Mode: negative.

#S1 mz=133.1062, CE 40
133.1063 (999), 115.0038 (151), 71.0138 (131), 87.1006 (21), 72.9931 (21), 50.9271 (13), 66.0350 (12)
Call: Precursor loses CH2O2 to 87.1006. RT 74 s.

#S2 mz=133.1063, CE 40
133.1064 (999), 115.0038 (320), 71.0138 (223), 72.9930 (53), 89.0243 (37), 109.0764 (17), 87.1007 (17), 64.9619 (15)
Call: No confident match or formula. RT 66 s.

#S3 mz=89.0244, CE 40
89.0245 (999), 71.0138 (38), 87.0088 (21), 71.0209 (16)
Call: C3H5O3-; most likely C3H6O3 as [M-H]-. No structure assigned. This scan alone may not settle the call. Estimated probability 0.91. RT 67 s.
Ranked candidates for C3H6O3 [M-H]-: Dihydroxyacetone, O=C(CO)CO 37%; Lactic acid, CC(O)C(=O)O 20%; Glyceraldehyde, O=CC(O)CO 11%; something else 32%
Assigned peaks: 89.0245: precursor; 71.0138: C3H3O2- (loss of H2O)

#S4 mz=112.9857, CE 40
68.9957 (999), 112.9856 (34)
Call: [M-H]- of C2HF3O2; a weak lead is Trifluoroacetic acid, O=C(O)C(F)(F)F or something close to it. Likely class: Carboxylic acids and derivatives. Estimated probability 0.52. RT 52 s.
Ranked candidates for C2HF3O2 [M-H]-: Trifluoroacetic acid, O=C(O)C(F)(F)F 48%; something else 52%
Assigned peaks: 112.9856: precursor; 68.9957: CF3- (loss of CO2)

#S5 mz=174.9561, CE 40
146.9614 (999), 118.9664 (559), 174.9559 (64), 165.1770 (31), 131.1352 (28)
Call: Reads as inorganic or metal-containing ion. Estimated probability 0.65. RT 65 s.

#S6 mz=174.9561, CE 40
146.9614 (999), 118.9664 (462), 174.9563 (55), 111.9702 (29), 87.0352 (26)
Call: Probably not a sample metabolite as such: calcium adduct ion, CaC3H3O6-. This scan alone may not settle the call. Estimated probability 0.87. RT 58 s.

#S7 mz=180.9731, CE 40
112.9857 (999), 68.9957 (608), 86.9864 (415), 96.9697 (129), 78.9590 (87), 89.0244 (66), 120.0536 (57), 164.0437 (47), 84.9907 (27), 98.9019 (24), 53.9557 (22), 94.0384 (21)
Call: Likely Trifluoroacetic acid, O=C(O)C(F)(F)F (C2HF3O2, [M-H+HCOONa]-). Likely class: Carboxylic acids and derivatives. This ion alone may not settle the call. Estimated probability 0.75. RT 51 s.
Assigned peaks: 112.9857: C2F3O2- (loss of CHNaO2); 86.9864: CHFNaO2- (loss of C2F2O2); 68.9957: CF3-

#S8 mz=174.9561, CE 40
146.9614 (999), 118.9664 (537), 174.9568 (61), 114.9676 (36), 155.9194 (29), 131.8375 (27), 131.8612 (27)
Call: Reads as inorganic or metal-containing ion. Estimated probability 0.65. RT 69 s.

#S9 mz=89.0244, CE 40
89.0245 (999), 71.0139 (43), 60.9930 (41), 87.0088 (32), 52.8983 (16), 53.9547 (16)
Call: [M-H]- of C3H6O3; a weak lead is Dihydroxyacetone, O=C(CO)CO or something close to it. Estimated probability 0.52. RT 71 s.
Ranked candidates for C3H6O3 [M-H]-: Dihydroxyacetone, O=C(CO)CO 41%; Lactic acid, CC(O)C(=O)O 22%; Glyceraldehyde, O=CC(O)CO 12%; something else 25%
Assigned peaks: 89.0245: precursor; 71.0139: C3H3O2- (loss of H2O); 60.9930: CHO3- (loss of C2H4)

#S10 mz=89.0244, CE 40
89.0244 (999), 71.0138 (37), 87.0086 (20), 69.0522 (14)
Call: C3H5O3-; most likely C3H6O3 as [M-H]-. No structure assigned. Estimated probability 0.87. RT 59 s.
Ranked candidates for C3H6O3 [M-H]-: prop-2-ene-1,1,2-triol, C=C(O)C(O)O 24%; 1,1-dihydroxypropan-2-one, CC(=O)C(O)O 11%; Dihydroxyacetone, O=C(CO)CO 9%; Lactic acid, CC(O)C(=O)O 8%; Methoxyacetic acid, COCC(=O)O 5%; something else 43%
Assigned peaks: 89.0244: precursor; 71.0138: C3H3O2- (loss of H2O)

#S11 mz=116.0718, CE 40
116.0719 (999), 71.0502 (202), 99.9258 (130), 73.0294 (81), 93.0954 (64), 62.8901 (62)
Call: C5H10NO2-; most likely C5H11NO2 as [M-H]-. No structure assigned. Estimated probability 0.76. RT 59 s.
Ranked candidates for C5H11NO2 [M-H]-: 2-hydroxy-3-methylbutanamide, CC(C)C(O)C(N)=O 7%; 4-amino-4-hydroxy-3-methylbutan-2-one, CC(=O)C(C)C(N)O 4%; 2-hydroxypentanamide, CCCC(O)C(N)=O 4%; something else 85%
Assigned peaks: 116.0719: precursor; 73.0294: C3H5O2- (loss of C2H5N); 71.0502: C4H7O- (loss of CH3NO)

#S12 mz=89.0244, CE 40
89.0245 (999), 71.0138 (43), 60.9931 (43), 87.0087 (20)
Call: Tentatively Lactic acid, CC(O)C(=O)O (C3H6O3, [M-H]-). Estimated probability 0.61. RT 63 s.
Ranked candidates for C3H6O3 [M-H]-: Lactic acid, CC(O)C(=O)O 61%; Dihydroxyacetone, O=C(CO)CO 6%; something else 33%
Assigned peaks: 89.0245: precursor; 71.0138: C3H3O2- (loss of H2O); 60.9931: CHO3- (loss of C2H4)

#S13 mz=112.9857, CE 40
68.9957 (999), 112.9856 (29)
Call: Tentatively Trifluoroacetic acid, O=C(O)C(F)(F)F (C2HF3O2, [M-H]-). Likely class: Carboxylic acids and derivatives. This scan alone may not settle the call. Estimated probability 0.54. RT 59 s.
Ranked candidates for C2HF3O2 [M-H]-: Trifluoroacetic acid, O=C(O)C(F)(F)F 54%; 2,2-difluoro-2-hydroxyacetyl fluoride, O=C(F)C(O)(F)F 7%; 3,3,4-trifluorodioxetane, FC1OOC1(F)F 3%; something else 36%
Assigned peaks: 112.9856: precursor; 68.9957: CF3- (loss of CO2)

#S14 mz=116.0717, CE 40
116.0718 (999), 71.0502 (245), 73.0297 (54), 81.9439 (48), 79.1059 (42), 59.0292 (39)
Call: C5H10NO2-; most likely C5H11NO2 as [M-H]-. No structure assigned. Estimated probability 0.88. RT 54 s.
Ranked candidates for C5H11NO2 [M-H]-: 2-hydroxy-3-methylbutanamide, CC(C)C(O)C(N)=O 7%; 4-amino-4-hydroxy-3-methylbutan-2-one, CC(=O)C(C)C(N)O 4%; 2-hydroxypentanamide, CCCC(O)C(N)=O 4%; something else 85%
Assigned peaks: 116.0718: precursor; 73.0297: C3H5O2- (loss of C2H5N); 71.0502: C4H7O- (loss of CH3NO)

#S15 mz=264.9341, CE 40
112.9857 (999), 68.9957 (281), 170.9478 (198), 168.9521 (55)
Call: Reads as inorganic or metal-containing ion. Estimated probability 0.80. RT 52 s.

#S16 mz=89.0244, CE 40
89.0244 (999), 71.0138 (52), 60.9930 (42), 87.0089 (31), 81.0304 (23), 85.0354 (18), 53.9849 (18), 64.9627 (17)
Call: Tentatively Lactic acid, CC(O)C(=O)O (C3H6O3, [M-H]-). RT 74 s.

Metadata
Sample origin: Mus musculus
Instrument: Thermo Q Exactive HF hybrid Orbitrap
Study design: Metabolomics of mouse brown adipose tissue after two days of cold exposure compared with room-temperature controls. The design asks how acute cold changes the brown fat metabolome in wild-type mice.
This injection: genotype: wild type; method: negative mode, BEH C18; material: brown adipose tissue; treatment: cold exposure 4 C; time: 2 days
Study: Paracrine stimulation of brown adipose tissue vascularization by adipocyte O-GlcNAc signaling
